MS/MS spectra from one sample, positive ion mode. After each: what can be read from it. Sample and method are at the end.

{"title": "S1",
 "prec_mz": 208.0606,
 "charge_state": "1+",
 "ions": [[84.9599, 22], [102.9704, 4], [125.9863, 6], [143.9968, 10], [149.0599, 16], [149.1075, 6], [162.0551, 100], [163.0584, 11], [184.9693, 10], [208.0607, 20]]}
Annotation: Probably not a sample metabolite as such: calcium adduct ion, CaC4H14N3O4+. Confidence 0.60. It comes off at 1.6 min.

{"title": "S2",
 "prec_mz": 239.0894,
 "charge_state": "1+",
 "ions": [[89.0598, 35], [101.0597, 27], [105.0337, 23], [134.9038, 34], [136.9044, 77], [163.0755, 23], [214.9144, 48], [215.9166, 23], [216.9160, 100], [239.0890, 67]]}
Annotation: Low-mass fragments fit 89.0598 C4H9O2+. Formula: undetermined. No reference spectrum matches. It comes off at 1.6 min.

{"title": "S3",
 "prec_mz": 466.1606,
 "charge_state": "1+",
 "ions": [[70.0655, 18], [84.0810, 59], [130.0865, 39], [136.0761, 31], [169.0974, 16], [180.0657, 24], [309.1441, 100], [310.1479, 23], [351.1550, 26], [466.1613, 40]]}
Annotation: Low-mass fragments fit 84.0810 C5H10N+, 70.0655 C4H8N+. Formula: undetermined. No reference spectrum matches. It comes off at 1.6 min.

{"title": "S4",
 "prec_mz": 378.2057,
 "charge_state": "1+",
 "ions": [[70.0655, 65, "C4H8N+"], [72.0810, 58, "C4H10N+"], [84.0809, 12, "C5H10N+"], [86.0966, 32, "C5H12N+"], [116.0705, 100, "C5H10NO2+"], [136.0757, 99, "C8H10NO+"], [169.1340, 14, "C9H17N2O+"], [235.1450, 67, "C13H19N2O2+"], [263.1409, 13, "C14H19N2O3+"], [317.0668, 16]]}
Annotation: Tentatively Tyr-Val-Pro, CC(C)C(NC(=O)C(N)Cc1ccc(O)cc1)C(=O)N1CCCC1C(=O)O or a related isomer (C19H27N3O5, [M+H]+). Likely class: Carboxylic acids and derivatives. Confidence 0.52. It comes off at 1.6 min.
Ranked candidates for C19H27N3O5 [M+H]+: Val-Tyr-Pro, CC(C)C(N)C(=O)NC(Cc1ccc(O)cc1)C(=O)N1CCCC1C(=O)O 0.27 | Tyr-Val-Pro, CC(C)C(NC(=O)C(N)Cc1ccc(O)cc1)C(=O)N1CCCC1C(=O)O 0.20 | none of these 0.53

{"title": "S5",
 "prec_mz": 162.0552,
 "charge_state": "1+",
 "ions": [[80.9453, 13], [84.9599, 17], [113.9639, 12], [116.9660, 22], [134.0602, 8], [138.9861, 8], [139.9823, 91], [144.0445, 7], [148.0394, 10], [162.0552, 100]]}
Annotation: Ion formula probably C9H8NO2+. Possibly formed in the source. Some main peaks are unassigned, so the spectrum may be mixed. It comes off at 1.6 min.

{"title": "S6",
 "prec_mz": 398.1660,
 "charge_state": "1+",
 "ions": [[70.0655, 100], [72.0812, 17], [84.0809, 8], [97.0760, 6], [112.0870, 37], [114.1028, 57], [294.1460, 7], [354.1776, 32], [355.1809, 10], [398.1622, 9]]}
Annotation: Neutral losses: CO2 to 354.1776. Low-mass fragments fit 97.0760 C5H9N2+, 84.0809 C5H10N+, 72.0812 C4H10N+, 70.0655 C4H8N+. Formula: undetermined. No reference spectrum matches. It comes off at 1.6 min.

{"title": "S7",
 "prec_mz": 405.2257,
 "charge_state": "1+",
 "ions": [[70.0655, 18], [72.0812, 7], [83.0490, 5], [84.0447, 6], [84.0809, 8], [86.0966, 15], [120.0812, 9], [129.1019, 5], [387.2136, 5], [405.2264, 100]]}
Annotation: Neutral losses: H2O to 387.2136. Low-mass fragments fit 120.0812 C8H10N+, 86.0966 C5H12N+, 84.0809 C5H10N+, 84.0447 C4H6NO+, 72.0812 C4H10N+, 70.0655 C4H8N+. Formula candidates: C18H33N2O8+ 0.16. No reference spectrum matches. It comes off at 1.6 min.

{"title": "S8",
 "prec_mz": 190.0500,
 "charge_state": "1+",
 "ions": [[105.9631, 37], [121.9662, 14], [134.0602, 3], [139.9822, 3], [149.9529, 12], [162.0552, 100, "C9H8NO2+"], [163.0586, 11], [166.9814, 7], [167.9635, 8], [167.9774, 5]]}
Annotation: Likely Kynurenic acid, O=C(O)c1cc(=O)c2ccccc2[nH]1 or a close isomer (C10H7NO3, [M+H]+). Likely class: Quinolines and derivatives. Confidence 0.71. It comes off at 1.6 min.
Ranked candidates for C10H7NO3 [M+H]+: Kynurenic acid, O=C(O)c1cc(=O)c2ccccc2[nH]1 0.40 | none of these 0.60

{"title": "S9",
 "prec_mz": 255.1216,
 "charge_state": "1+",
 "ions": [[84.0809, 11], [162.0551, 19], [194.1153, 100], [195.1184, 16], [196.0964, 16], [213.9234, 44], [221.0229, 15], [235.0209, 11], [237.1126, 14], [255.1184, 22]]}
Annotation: Neutral losses: H2O to 237.1126. Low-mass fragments fit 84.0809 C5H10N+. Formula: undetermined. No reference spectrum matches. It comes off at 1.6 min.

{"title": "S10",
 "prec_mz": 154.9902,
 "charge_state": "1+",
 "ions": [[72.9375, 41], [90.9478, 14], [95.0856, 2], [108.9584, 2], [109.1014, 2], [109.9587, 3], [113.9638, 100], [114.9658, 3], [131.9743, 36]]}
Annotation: Likely inorganic or metal-containing ion. Confidence 0.80. It comes off at 1.7 min.

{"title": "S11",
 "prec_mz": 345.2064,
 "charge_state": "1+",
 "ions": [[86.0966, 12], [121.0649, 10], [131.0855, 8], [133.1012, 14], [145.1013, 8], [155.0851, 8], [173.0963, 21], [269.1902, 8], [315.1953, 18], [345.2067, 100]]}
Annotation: Neutral losses: CH2O to 315.1953. Low-mass fragments fit 155.0851 C12H11+, 145.1013 C11H13+, 133.1012 C10H13+, 131.0855 C10H11+, 86.0966 C5H12N+. Formula: undetermined. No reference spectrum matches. It comes off at 1.7 min.

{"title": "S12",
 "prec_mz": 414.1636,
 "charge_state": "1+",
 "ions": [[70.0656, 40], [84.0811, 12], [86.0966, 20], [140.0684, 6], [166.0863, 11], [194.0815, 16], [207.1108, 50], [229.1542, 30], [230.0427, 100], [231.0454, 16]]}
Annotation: Low-mass fragments fit 86.0966 C5H12N+, 84.0811 C5H10N+, 70.0656 C4H8N+. Formula: undetermined. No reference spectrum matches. It comes off at 1.7 min.

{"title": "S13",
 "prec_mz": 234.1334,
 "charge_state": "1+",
 "ions": [[72.0448, 25, "C3H6NO+"], [100.0394, 100, "C4H6NO2+"], [104.0708, 32, "C4H10NO2+"], [134.0604, 33, "C8H8NO+"], [151.0757, 30, "C9H11O2+"], [169.0869, 27, "C9H13O3+"], [179.1069, 30], [191.0817, 42], [217.1068, 35, "C10H17O5+"], [217.1950, 26]]}
Annotation: Likely formula C10H19NO5 ([M+H]+, ion C10H20NO5+). Confidence 0.75. It comes off at 1.7 min.

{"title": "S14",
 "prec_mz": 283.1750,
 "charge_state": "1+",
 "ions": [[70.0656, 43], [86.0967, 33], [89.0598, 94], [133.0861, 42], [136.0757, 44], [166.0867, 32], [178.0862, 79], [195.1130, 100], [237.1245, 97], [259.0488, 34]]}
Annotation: Low-mass fragments fit 89.0598 C4H9O2+, 86.0967 C5H12N+, 70.0656 C4H8N+. Formula: undetermined. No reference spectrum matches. It comes off at 1.7 min.

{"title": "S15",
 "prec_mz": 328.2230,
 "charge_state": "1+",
 "ions": [[70.0655, 19, "C4H8N+"], [72.0811, 21, "C4H10N+"], [86.0966, 72, "C5H12N+"], [98.9842, 11], [103.0390, 5, "C4H7O3+"], [116.0707, 100, "C5H10NO2+"], [117.0742, 5], [185.1649, 59, "C10H21N2O+"], [213.1600, 27, "C11H21N2O2+"], [264.8725, 8]]}
Annotation: Tentatively Leu-Val-Pro, CC(C)CC(N)C(=O)NC(C(=O)N1CCCC1C(=O)O)C(C)C or a related isomer (C16H29N3O4, [M+H]+). Confidence 0.52. It comes off at 1.7 min.
Ranked candidates for C16H29N3O4 [M+H]+: Ile-Val-Pro, CCC(C)C(N)C(=O)NC(C(=O)N1CCCC1C(=O)O)C(C)C 0.10 | Val-Ile-Pro, CCC(C)C(NC(=O)C(N)C(C)C)C(=O)N1CCCC1C(=O)O 0.08 | Leu-Val-Pro, CC(C)CC(N)C(=O)NC(C(=O)N1CCCC1C(=O)O)C(C)C 0.06 | Val-Leu-Pro, CC(C)CC(NC(=O)C(N)C(C)C)C(=O)N1CCCC1C(=O)O 0.04 | none of these 0.72

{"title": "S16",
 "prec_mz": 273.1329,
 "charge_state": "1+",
 "ions": [[125.0234, 18, "C6H5O3+"], [143.0340, 19, "C6H7O4+"], [177.0912, 15, "C11H13O2+"], [186.1126, 19], [193.0860, 25, "C11H13O3+"], [193.1222, 18, "C12H17O2+"], [219.1018, 34, "C13H15O3+"], [237.1123, 100, "C13H17O4+"], [238.1158, 18], [255.1227, 56, "C13H19O5+"]]}
Annotation: Ion formula probably C13H21O6+. The call may need more than this one scan. Confidence 0.65. It comes off at 1.7 min.

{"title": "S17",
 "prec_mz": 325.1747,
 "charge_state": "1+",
 "ions": [[55.0548, 6, "C4H7+"], [70.0655, 5, "C4H8N+"], [72.0811, 5, "C4H10N+"], [86.0965, 9, "C5H12N+"], [101.0598, 8, "C5H9O2+"], [186.1124, 9, "C9H16NO3+"], [207.1129, 46, "C11H15N2O2+"], [208.1161, 7], [225.1237, 6, "C11H17N2O3+"], [325.1756, 100, "C16H25N2O5+ precursor"]]}
Annotation: Ion formula probably C16H25N2O5+. A better scan would help confirm this. Confidence 0.88. It comes off at 1.7 min.

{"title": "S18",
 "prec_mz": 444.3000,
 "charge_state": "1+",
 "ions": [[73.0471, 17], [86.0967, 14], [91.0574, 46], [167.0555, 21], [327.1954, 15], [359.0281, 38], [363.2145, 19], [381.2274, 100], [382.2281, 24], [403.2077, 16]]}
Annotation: Low-mass fragments fit 86.0967 C5H12N+. Formula: undetermined. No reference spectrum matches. It comes off at 1.7 min.

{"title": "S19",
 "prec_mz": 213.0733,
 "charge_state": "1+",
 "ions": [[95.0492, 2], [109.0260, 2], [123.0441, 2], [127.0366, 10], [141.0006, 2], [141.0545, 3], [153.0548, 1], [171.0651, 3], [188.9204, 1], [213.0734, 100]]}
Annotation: Formula: undetermined. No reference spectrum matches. It comes off at 1.7 min.

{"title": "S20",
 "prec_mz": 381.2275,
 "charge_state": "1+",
 "ions": [[95.0856, 20, "C7H11+"], [255.1740, 22, "C18H23O+"], [273.1856, 25, "C18H25O2+"], [281.1889, 24, "C20H25O+"], [309.1840, 57, "C21H25O2+"], [327.1951, 87, "C21H27O3+"], [328.1982, 27], [345.2063, 53, "C21H29O4+"], [363.2166, 68, "C21H31O5+"], [381.2278, 100, "C21H33O6+ precursor"]]}
Annotation: Likely formula C21H32O6 ([M+H]+, ion C21H33O6+). Confidence 0.87. It comes off at 1.7 min.

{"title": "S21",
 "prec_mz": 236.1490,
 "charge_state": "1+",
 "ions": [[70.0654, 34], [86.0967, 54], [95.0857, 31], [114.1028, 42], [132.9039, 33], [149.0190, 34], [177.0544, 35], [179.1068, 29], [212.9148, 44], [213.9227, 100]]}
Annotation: Low-mass fragments fit 86.0967 C5H12N+, 70.0654 C4H8N+. Formula: undetermined. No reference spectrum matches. It comes off at 1.7 min.

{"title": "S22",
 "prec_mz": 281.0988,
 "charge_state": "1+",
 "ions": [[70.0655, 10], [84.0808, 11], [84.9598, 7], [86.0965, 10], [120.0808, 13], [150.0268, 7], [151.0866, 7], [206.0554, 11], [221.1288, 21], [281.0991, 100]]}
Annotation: Low-mass fragments fit 70.0655 C4H8N+. Formula: undetermined. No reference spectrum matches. It comes off at 1.7 min.

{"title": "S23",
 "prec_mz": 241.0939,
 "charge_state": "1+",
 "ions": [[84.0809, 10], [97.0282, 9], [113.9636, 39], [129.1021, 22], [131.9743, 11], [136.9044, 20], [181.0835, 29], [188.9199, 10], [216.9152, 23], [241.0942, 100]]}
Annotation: Low-mass fragments fit 84.0809 C5H10N+. Formula: undetermined. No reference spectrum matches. It comes off at 1.7 min.

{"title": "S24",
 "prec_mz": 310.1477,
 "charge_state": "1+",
 "ions": [[84.0809, 8, "C5H10N+"], [86.0965, 8, "C5H12N+"], [100.0215, 12, "C4H6NS+"], [105.0700, 9, "C8H9+"], [146.0270, 54, "C5H8NO2S+"], [147.1169, 17, "C11H15+"], [175.1110, 8, "C12H15O+"], [193.1228, 7, "C12H17O2+"], [275.0947, 14], [310.1459, 100, "C16H24NO3S+ precursor"]]}
Annotation: Ion formula probably C16H24NO3S+. Confidence 0.59. It comes off at 1.7 min.

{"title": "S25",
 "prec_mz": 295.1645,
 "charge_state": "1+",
 "ions": [[55.0548, 5, "C4H7+"], [86.0965, 5, "C5H12N+"], [101.0598, 8, "C5H9O2+"], [136.0620, 9], [136.0757, 71, "C8H10NO+"], [137.0791, 6], [162.0412, 5], [195.1128, 25, "C10H15N2O2+"], [196.1092, 4], [295.1646, 100, "C15H23N2O4+ precursor"]]}
Annotation: Likely H-Tyr-Leu-OH, CC(C)CC(NC(=O)C(N)Cc1ccc(O)cc1)C(=O)O or a close isomer (C15H22N2O4, [M+H]+). Likely class: Carboxylic acids and derivatives. Confidence 0.84. It comes off at 1.8 min.
Ranked candidates for C15H22N2O4 [M+H]+: H-Tyr-Ile-OH, CCC(C)C(NC(=O)C(N)Cc1ccc(O)cc1)C(=O)O 0.15 | H-Tyr-Leu-OH, CC(C)CC(NC(=O)C(N)Cc1ccc(O)cc1)C(=O)O 0.09 | none of these 0.76

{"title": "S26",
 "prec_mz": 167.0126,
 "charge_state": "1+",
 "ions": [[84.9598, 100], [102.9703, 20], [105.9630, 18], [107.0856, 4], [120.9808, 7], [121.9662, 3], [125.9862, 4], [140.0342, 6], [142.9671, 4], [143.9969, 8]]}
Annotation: Probably not a sample metabolite as such: calcium adduct ion, CaC5H7N2O2+. Confidence 0.89. It comes off at 1.8 min.

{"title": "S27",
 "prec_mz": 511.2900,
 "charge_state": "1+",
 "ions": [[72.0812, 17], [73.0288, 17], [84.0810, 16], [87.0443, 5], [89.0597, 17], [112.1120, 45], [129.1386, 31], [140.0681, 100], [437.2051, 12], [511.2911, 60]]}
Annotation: Low-mass fragments fit 129.1386 C7H17N2+, 112.1120 C7H14N+, 89.0597 C4H9O2+, 84.0810 C5H10N+, 73.0288 C3H5O2+, 72.0812 C4H10N+. Formula: undetermined. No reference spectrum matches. It comes off at 1.8 min.

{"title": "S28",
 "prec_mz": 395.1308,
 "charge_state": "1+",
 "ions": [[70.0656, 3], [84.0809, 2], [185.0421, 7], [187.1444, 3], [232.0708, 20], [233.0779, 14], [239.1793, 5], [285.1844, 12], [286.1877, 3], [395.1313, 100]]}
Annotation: Neutral losses: C6H10O5 to 233.0779. Low-mass fragments fit 84.0809 C5H10N+, 70.0656 C4H8N+. Formula: undetermined. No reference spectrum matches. It comes off at 1.8 min.

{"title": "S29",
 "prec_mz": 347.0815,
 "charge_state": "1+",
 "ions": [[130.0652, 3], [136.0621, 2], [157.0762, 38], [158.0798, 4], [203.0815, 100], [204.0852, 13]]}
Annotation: Low-mass fragments fit 157.0762 C10H9N2+. Formula candidates: C15H15N4O4S+ 0.29. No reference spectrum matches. It comes off at 1.8 min.

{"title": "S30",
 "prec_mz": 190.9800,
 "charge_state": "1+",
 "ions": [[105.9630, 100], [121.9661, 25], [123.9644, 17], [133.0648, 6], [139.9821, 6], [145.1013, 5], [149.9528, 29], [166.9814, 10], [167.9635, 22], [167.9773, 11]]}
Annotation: Likely inorganic or metal-containing ion. Confidence 0.80. It comes off at 1.8 min.

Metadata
Species: Rattus norvegicus
Mass spectrometer: Q Exactive
Material: feces
Dataset: ONR RatStudy
